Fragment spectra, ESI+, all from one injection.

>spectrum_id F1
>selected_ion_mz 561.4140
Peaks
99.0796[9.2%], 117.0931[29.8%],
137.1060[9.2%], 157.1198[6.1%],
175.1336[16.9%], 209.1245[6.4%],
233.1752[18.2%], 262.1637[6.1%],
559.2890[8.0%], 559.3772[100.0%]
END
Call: Ion formula probably C34H57O6+. Some main peaks are unassigned, so the spectrum may be mixed. Retention time: 7.2 min.

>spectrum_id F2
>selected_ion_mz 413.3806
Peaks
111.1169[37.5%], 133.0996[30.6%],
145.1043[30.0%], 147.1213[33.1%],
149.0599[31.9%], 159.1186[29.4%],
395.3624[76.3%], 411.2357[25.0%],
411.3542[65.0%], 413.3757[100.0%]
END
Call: By mass alone: 111.1169 C8H15+. Retention time: 7.3 min.

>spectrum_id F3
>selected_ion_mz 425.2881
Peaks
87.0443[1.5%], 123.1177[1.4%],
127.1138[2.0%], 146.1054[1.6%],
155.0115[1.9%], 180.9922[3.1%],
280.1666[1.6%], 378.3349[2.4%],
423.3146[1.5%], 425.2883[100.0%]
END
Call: Ion formula probably C22H42NaO6+. A better scan would help confirm this. Retention time: 7.3 min.

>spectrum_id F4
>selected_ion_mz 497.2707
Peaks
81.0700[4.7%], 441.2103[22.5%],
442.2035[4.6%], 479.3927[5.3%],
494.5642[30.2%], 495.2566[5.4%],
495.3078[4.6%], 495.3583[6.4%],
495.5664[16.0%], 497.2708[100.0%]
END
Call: Ion formula probably C28H42NaO4S+. A better scan would help confirm this. Retention time: 7.3 min.

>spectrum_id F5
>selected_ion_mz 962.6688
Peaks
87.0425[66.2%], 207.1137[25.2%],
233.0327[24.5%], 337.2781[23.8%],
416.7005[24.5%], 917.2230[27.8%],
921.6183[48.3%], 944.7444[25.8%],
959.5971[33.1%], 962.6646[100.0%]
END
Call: Ion formula probably C51H97NO13P+. Retention time: 7.3 min.

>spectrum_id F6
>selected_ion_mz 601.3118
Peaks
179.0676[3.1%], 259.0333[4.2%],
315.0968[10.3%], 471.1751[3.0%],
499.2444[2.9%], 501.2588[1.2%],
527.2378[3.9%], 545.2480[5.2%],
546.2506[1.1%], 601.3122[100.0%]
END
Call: Likely formula C28H51O10P ([M+Na]+, ion C28H51NaO10P+). Retention time: 7.3 min.
Peaks:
601.3122 = C28H51NaO10P+ precursor
545.2480 = C24H43NaO10P+ loss of C4H8
527.2378 = C24H41NaO9P+ loss of C4H10O
471.1751 = C20H33NaO9P+
315.0968 = C12H21NaO6P+
259.0333 = C8H13NaO6P+
179.0676 = C8H12NaO3+

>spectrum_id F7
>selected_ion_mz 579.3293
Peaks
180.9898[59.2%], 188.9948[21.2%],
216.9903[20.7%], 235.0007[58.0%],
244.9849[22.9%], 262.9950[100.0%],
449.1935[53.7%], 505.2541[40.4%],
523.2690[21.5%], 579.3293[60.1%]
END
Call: Ion formula probably C28H52O10P+. Retention time: 7.3 min.
Peaks:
579.3293 = C28H52O10P+ precursor
523.2690 = C24H44O10P+ loss of C4H8
505.2541 = C24H42O9P+ loss of C4H10O
449.1935 = C20H34O9P+
262.9950 = C8H8O8P+
244.9849 = C8H6O7P+
235.0007 = C7H8O7P+
216.9903 = C7H6O6P+
188.9948 = C6H6O5P+
180.9898 = C4H6O6P+

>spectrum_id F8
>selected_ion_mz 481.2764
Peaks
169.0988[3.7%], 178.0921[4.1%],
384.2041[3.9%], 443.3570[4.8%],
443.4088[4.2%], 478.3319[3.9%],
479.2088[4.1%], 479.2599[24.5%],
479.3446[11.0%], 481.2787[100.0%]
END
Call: Ion formula C24H42NaO8+; adduct and structure open. This ion alone may not settle the call. Retention time: 7.4 min.

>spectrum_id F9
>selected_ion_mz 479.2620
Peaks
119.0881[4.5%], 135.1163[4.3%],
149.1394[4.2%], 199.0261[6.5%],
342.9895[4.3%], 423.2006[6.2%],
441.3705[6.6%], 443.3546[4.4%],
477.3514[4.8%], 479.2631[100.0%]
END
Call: Ion formula probably C24H40NaO8+. A better scan would help confirm this. Retention time: 7.4 min.

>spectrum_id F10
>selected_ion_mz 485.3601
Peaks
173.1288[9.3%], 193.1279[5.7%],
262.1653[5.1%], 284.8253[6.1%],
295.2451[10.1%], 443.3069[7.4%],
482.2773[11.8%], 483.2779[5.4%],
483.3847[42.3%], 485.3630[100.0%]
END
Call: Ion formula probably C31H49O4+. A better scan would help confirm this. Retention time: 7.4 min.

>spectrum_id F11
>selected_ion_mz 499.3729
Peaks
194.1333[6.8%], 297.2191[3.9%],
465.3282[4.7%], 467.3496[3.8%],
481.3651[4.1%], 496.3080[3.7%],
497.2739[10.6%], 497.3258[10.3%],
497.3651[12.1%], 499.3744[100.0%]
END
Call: Ion formula probably C30H52NaO4+. A better scan would help confirm this. Retention time: 7.4 min.

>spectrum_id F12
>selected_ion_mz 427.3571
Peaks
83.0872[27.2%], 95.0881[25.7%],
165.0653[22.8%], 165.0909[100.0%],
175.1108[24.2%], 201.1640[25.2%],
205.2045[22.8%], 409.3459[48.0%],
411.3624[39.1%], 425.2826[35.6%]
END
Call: Ion formula probably C29H47O2+. Retention time: 7.4 min.

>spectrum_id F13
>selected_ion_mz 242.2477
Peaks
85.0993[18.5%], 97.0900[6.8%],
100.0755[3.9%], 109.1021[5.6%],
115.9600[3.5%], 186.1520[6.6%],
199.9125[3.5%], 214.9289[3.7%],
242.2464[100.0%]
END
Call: Ion formula C15H32NO+; adduct and structure open. A better scan would help confirm this. Retention time: 7.5 min.

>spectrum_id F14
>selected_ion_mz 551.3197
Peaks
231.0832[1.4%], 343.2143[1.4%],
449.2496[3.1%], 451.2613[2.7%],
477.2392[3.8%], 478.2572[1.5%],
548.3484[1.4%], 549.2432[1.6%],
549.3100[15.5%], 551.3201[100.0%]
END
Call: Ion formula probably C28H48NaO9+. This ion alone may not settle the call. Retention time: 7.5 min.

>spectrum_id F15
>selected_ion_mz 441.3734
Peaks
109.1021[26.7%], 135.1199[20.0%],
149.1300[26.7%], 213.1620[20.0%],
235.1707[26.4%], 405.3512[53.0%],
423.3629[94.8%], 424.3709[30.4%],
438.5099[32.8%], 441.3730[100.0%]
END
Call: Ion formula C30H49O2+; adduct and structure open. Retention time: 7.5 min.

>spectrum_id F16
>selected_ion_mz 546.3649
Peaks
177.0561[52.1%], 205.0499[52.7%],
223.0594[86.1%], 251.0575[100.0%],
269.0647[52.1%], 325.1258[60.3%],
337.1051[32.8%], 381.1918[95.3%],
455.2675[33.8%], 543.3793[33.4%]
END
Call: Ion formula probably C28H52NO9+. This ion alone may not settle the call. Retention time: 7.5 min.

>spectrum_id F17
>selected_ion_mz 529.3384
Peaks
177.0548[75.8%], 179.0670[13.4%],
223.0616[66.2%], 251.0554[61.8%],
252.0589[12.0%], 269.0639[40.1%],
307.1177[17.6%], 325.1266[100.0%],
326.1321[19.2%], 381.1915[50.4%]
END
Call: Ion formula probably C28H49O9+. A better scan would help confirm this. Retention time: 7.5 min.

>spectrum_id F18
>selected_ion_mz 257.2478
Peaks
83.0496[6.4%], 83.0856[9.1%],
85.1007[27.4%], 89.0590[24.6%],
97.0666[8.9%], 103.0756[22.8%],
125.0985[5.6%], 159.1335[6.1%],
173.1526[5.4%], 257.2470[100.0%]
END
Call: Likely formula C16H32O2 ([M+H]+, ion C16H33O2+). Class: Fatty Acyls. Retention time: 7.5 min.
Candidates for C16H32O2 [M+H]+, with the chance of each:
Methyl pentadecanoate, CCCCCCCCCCCCCCC(=O)OC, p=0.10
Palmitic acid, CCCCCCCCCCCCCCCC(=O)O, p=0.04
Ethyl myristate, CCCCCCCCCCCCCC(=O)OCC, p=0.04
not listed, p=0.82
Peaks:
257.2470 = C16H33O2+ precursor
173.1526 = C10H21O2+ loss of C6H12
103.0756 = C5H11O2+
85.1007 = C6H13+
83.0856 = C6H11+
83.0496 = C5H7O+

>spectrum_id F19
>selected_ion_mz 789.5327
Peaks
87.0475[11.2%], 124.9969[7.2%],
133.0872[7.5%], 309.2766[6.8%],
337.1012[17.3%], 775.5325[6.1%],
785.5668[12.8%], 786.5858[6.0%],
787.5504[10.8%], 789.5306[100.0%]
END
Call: Ion formula C40H78NaO13+; adduct and structure open. This ion alone may not settle the call. Retention time: 7.5 min.

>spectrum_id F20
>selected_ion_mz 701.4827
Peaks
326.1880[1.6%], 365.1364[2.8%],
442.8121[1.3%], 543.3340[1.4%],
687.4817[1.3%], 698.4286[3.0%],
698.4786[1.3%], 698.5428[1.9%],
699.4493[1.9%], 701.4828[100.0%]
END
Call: Ion formula probably C36H70NaO11+. A better scan would help confirm this. Retention time: 7.6 min.

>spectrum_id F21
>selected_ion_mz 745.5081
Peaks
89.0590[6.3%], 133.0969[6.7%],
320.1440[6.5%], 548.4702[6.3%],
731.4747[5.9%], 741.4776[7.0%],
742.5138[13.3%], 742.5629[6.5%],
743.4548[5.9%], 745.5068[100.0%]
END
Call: Ion formula probably C38H74NaO12+. A better scan would help confirm this. Retention time: 7.6 min.

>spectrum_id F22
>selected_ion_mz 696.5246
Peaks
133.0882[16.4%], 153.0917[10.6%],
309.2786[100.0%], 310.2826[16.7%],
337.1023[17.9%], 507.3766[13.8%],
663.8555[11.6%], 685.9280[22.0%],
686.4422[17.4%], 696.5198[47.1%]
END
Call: Ion formula probably C36H74NO11+. A better scan would help confirm this. Retention time: 7.6 min.
Peaks:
696.5198 = C36H74NO11+ precursor
309.2786 = C20H37O2+
153.0917 = C9H13O2+

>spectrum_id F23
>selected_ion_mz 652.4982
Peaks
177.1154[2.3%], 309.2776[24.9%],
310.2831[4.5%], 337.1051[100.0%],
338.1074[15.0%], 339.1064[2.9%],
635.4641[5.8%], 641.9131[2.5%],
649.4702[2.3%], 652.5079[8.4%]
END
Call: Ion formula C34H70NO10+; adduct and structure open. Retention time: 7.6 min.

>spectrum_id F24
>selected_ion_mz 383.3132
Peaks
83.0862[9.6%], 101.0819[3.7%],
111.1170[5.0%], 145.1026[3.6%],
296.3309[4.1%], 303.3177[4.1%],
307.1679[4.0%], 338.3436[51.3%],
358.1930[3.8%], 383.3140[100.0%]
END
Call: By mass alone: 111.1170 C8H15+, 101.0819 C3H9N4+, 83.0862 C6H11+. Retention time: 7.6 min.

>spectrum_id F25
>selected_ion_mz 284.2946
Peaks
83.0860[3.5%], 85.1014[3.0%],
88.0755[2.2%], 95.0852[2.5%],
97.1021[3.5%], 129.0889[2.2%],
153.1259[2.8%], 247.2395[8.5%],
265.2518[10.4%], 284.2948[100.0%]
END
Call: Ion formula probably C18H38NO+. Retention time: 7.6 min.

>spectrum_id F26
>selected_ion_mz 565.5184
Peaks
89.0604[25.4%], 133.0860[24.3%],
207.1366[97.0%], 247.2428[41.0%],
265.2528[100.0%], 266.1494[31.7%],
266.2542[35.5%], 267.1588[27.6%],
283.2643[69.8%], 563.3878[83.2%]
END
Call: Ion formula C36H69O4+; adduct and structure open. Retention time: 7.7 min.

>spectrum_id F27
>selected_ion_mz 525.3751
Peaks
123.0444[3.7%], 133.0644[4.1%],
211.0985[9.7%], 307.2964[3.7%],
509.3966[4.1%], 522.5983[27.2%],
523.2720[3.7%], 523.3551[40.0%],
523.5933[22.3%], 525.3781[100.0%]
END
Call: Ion formula probably C28H54NaO7+. A better scan would help confirm this. Retention time: 7.7 min.

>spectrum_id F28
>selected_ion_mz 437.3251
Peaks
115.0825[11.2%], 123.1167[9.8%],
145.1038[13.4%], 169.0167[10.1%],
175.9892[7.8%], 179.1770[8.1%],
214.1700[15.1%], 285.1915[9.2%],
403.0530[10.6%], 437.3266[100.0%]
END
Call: Ion formula probably C26H45O5+. A better scan would help confirm this. Retention time: 7.7 min.

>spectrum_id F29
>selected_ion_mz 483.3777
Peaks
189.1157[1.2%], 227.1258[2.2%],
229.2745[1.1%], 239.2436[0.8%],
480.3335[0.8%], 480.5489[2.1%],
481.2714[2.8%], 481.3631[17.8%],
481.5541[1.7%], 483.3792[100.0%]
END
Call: Ion formula probably C30H52NaO3+. A better scan would help confirm this. Retention time: 7.7 min.

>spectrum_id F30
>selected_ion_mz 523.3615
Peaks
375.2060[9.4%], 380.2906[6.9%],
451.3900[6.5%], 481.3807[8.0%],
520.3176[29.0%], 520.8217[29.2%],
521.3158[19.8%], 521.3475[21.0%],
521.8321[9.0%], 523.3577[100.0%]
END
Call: Not annotated. Retention time: 7.7 min.

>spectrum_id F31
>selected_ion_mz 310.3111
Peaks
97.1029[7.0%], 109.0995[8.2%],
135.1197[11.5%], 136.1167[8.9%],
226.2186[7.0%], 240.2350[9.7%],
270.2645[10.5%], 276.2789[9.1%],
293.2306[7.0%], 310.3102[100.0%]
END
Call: Ion formula C20H40NO+; adduct and structure open. A better scan would help confirm this. Retention time: 7.7 min.

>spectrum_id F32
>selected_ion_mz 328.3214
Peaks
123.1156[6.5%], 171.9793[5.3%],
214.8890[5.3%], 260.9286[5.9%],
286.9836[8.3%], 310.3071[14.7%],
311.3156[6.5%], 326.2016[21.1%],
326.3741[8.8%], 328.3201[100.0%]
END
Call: Ion formula probably C20H42NO2+. Retention time: 7.8 min.

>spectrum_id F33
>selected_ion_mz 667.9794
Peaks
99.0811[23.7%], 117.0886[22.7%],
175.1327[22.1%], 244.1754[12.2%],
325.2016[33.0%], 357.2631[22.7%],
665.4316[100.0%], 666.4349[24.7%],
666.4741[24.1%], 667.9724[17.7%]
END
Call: By mass alone: 99.0811 C6H11O+. Retention time: 7.8 min.

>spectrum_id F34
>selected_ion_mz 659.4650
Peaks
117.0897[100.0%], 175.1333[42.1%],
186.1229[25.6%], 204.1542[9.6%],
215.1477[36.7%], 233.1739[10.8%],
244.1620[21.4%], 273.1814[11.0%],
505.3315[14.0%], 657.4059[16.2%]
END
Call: Unassigned. Retention time: 7.8 min.

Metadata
Organism or sample type: Homo sapiens
MS platform: maXis
Material: feces
Study: Danone fermentation study
Tags: fecal, fermentation, fermented foods
